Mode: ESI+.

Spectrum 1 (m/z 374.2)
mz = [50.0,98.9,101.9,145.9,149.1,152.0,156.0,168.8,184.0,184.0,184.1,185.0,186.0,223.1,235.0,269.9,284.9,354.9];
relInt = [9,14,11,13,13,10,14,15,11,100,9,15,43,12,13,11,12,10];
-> [M+H]+ of C20H24ClN3O2; a weak lead is Clebopride, COc1cc(N)c(Cl)cc1C(=O)NC1CCN(Cc2ccccc2)CC1 or something close to it. RT = 3.1 min

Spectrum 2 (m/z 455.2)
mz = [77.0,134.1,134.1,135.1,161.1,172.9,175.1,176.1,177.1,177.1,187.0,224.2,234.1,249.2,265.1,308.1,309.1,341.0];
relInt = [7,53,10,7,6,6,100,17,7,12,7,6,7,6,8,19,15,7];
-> [M+H]+ of C20H22N8O5, probably Methotrexate, CN(Cc1cnc2nc(=N)[nH]c(N)c2n1)c1ccc(C(=O)NC(CCC(=O)O)C(=O)O)cc1. RT = 3.0 min.
Possible structures for C20H22N8O5 [M+H]+ (probability): Methotrexate, CN(Cc1cnc2nc(=N)[nH]c(N)c2n1)c1ccc(C(=O)NC(CCC(=O)O)C(=O)O)cc1, p=0.78 | CN(Cc1cnc2c(N)nc(N)nc2n1)c1ccc(C(=O)NC(CCC(=O)O)C(=O)O)cc1, p=0.04 | CN(Cc1cnc2nc(N)nc(N)c2n1)c1ccc(C(=O)N(CCC(=O)O)CC(=O)O)cc1, p=0.03 | Cc1cc(C(=O)NC(CCC(=O)O)C(=O)O)ccc1NCc1cnc2nc(N)nc(N)c2n1, p=0.03 | other, p=0.12

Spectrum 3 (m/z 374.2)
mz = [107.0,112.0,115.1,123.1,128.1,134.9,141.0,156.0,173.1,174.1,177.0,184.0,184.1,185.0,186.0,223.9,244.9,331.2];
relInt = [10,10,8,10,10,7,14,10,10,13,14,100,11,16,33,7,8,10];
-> Tentatively Clebopride, COc1cc(N)c(Cl)cc1C(=O)NC1CCN(Cc2ccccc2)CC1 (C20H24ClN3O2, [M+H]+). Class: Piperidines. RT = 3.1 min.
Possible structures for C20H24ClN3O2 [M+H]+ (probability): Clebopride, COc1cc(N)c(Cl)cc1C(=O)NC1CCN(Cc2ccccc2)CC1, p=0.58 | other, p=0.42

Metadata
MS platform: maXis
Preparation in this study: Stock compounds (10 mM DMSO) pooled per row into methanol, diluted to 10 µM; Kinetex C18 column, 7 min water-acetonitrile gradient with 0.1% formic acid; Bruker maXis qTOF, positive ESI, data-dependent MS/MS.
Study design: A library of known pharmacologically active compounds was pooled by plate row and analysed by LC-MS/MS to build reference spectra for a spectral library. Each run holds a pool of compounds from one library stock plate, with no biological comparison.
Run type: standard
Extract: methanol
Dose: 10 µM
Project: NIH Pharmacologically Active Library
